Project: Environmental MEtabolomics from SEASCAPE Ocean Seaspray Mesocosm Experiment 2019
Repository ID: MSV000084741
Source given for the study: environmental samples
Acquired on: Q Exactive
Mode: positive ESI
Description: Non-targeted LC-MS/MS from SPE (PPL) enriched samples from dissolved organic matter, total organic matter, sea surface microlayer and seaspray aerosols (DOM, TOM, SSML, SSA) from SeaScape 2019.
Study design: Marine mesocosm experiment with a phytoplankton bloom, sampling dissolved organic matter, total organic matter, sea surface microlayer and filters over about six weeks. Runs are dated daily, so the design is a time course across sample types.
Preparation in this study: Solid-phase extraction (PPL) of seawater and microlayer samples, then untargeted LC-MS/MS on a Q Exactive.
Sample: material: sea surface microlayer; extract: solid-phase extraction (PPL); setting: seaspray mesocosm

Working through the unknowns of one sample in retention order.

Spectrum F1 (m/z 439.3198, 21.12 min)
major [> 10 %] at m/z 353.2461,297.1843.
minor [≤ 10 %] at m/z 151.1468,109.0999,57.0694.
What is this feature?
Best ion formula, uncertain: C29H43O3+. This scan alone may not settle the call. Estimated probability 0.69.
Assigned peaks: m/z 57.0694 C4H9+; m/z 151.1468 C11H19+; m/z 297.1843 C20H25O2+ loss of C9H18O; m/z 353.2461 C24H33O2+ loss of C5H10O

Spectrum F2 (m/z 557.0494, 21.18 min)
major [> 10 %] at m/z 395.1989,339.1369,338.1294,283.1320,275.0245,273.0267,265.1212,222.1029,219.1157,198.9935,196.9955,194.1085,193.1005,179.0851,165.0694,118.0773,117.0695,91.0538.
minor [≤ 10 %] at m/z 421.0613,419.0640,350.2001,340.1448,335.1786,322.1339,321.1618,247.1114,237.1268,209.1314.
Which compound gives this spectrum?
Low-mass fragments fit 117.0695 C9H9+, 91.0538 C7H7+. No confident formula. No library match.

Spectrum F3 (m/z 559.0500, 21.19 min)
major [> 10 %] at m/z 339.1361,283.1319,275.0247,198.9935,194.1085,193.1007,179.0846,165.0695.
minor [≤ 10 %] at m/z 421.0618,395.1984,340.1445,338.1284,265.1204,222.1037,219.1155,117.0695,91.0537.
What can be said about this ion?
Low-mass fragments fit 117.0695 C9H9+, 91.0537 C7H7+. No confident formula. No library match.

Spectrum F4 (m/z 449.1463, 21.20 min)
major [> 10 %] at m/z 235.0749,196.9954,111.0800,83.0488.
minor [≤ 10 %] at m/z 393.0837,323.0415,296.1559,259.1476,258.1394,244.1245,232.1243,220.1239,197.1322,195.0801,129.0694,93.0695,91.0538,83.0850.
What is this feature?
Ranked ion formulas (unconfirmed): C21H26N2O7P+ (score 0.60, explains 100%). The first would be C21H25N2O7P as [M+H]+. Under C21H26N2O7P+: peaks explained: 393.0837 C17H18N2O7P+, 323.0415 C13H12N2O6P+, 259.1476 C20H19+, 235.0749 C16H11O2+, 197.1322 C15H17+, 196.9954 C3H6N2O6P+, 195.0801 C14H11O+, 129.0694 C10H9+, 111.0800 C7H11O+, 93.0695 C7H9+, 91.0538 C7H7+, 83.0850 C6H11+, 83.0488 C5H7O+. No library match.

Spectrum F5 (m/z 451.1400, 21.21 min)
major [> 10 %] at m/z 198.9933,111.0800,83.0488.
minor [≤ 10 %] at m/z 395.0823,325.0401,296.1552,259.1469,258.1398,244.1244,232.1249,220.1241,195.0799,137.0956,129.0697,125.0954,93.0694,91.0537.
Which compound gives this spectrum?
Low-mass fragments fit 129.0697 C10H9+, 125.0954 C8H13O+, 111.0800 C7H11O+, 93.0694 C7H9+, 91.0537 C7H7+, 83.0488 C5H7O+. No confident formula. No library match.

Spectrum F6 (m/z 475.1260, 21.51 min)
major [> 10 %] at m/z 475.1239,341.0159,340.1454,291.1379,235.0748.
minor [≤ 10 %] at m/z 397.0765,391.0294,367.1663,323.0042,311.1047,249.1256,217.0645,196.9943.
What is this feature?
Best ion formula, uncertain: C28H28BrO2+. Estimated probability 0.53.
Assigned peaks: m/z 217.0645 C16H9O+; m/z 235.0748 C16H11O2+; m/z 291.1379 C20H19O2+ loss of C8H9Br; m/z 311.1047 C22H15O2+ loss of C6H13Br; m/z 340.1454 C24H20O2+•; m/z 341.0159 C18H14BrO2+ loss of C10H14; m/z 475.1239 C28H28BrO2+ precursor

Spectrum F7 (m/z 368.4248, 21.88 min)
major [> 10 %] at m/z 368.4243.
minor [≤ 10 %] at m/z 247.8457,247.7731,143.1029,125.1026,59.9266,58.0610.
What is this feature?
Best ion formula, uncertain: C25H54N+.

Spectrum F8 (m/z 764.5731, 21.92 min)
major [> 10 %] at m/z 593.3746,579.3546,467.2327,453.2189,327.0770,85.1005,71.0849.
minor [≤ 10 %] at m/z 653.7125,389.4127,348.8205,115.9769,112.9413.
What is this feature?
Low-mass fragments fit 85.1005 C6H13+, 71.0849 C5H11+. No confident formula. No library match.

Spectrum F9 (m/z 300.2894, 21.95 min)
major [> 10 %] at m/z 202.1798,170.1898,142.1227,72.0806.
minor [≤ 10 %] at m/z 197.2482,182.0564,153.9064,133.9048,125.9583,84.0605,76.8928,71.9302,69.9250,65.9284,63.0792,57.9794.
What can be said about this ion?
Likely formula C18H37NO2 ([M+H]+, ion C18H38NO2+). Estimated probability 0.86.
Assigned peaks: m/z 72.0806 C4H10N+; m/z 142.1227 C8H16NO+ loss of C10H22O; m/z 170.1898 C11H24N+ loss of C7H14O2; m/z 202.1798 C11H24NO2+ loss of C7H14

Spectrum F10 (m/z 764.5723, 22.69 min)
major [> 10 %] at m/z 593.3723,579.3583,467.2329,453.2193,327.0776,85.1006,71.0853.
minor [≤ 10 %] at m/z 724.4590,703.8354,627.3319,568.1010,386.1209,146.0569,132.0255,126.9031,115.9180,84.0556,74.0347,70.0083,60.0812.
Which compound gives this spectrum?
Low-mass fragments fit 85.1006 C6H13+, 84.0556 C3H6N3+, 71.0853 C5H11+, 60.0812 C3H10N+. No confident formula. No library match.

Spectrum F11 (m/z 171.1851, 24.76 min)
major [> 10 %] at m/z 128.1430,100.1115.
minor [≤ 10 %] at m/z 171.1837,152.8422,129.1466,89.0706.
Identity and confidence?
Likely formula C10H22N2 ([M+H]+, ion C10H23N2+). Estimated probability 0.86.
Assigned peaks: m/z 100.1115 C6H14N+ loss of C4H9N; m/z 128.1430 C8H18N+ loss of C2H5N; m/z 171.1837 C10H23N2+ precursor
